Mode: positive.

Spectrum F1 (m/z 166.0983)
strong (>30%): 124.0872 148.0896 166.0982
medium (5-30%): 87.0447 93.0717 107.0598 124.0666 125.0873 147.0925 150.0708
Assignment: Ion formula probably C8H12N3O+. Observed at 9.3 min.

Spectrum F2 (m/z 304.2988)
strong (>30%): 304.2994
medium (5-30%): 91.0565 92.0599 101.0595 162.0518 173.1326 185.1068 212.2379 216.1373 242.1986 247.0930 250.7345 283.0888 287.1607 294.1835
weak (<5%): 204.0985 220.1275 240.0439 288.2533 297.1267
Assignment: Tentatively Benzododecinium, CCCCCCCCCCCC[N+](C)(C)Cc1ccccc1 or a related isomer (C21H38N, [M]+). Observed at 9.3 min.

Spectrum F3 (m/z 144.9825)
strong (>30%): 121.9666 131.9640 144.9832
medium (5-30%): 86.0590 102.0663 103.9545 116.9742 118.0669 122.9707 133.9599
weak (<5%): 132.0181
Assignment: Likely inorganic or metal-containing ion. Confidence 0.80. Observed at 9.3 min.

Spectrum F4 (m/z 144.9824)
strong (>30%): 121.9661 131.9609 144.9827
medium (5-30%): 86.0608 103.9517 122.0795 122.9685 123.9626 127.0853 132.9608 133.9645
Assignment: Likely inorganic or metal-containing ion. Confidence 0.80. Observed at 9.4 min.

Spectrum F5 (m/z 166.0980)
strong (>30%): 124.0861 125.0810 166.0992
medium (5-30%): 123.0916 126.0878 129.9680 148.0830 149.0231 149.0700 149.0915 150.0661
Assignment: Neutral losses: NH3 to 149.0700, C2H2O to 124.0861, HNCO to 123.0916. Low-mass fragments fit 123.0916 C7H11N2+. Observed at 9.5 min.

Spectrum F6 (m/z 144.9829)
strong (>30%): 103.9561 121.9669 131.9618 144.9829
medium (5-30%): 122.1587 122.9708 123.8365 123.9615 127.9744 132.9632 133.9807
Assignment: Likely inorganic or metal-containing ion. Confidence 0.80. Observed at 9.5 min.

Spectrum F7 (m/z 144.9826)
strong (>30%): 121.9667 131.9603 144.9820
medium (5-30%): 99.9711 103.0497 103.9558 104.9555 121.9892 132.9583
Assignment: Likely inorganic or metal-containing ion. Confidence 0.80. Observed at 9.5 min.

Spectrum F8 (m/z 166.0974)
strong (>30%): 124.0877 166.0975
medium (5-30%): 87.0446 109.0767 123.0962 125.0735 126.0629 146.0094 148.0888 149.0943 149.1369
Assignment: Ion formula probably C8H12N3O+. A better scan would help confirm this. Observed at 9.5 min.

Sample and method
Listed for the study as a whole: Homo sapiens, environmental samples
MS platform: maXis
Preparation in this study: Swab samples extracted and analysed by LC-MS/MS on a maXis QTOF instrument; samples run in 96-well plates.
Study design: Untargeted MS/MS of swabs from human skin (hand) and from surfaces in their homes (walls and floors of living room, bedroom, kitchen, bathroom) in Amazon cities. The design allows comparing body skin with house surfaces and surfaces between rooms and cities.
Material: house floor surface
Title: Amazon skin and environmental samples
Keywords: Amazon, skin, environment
Accession: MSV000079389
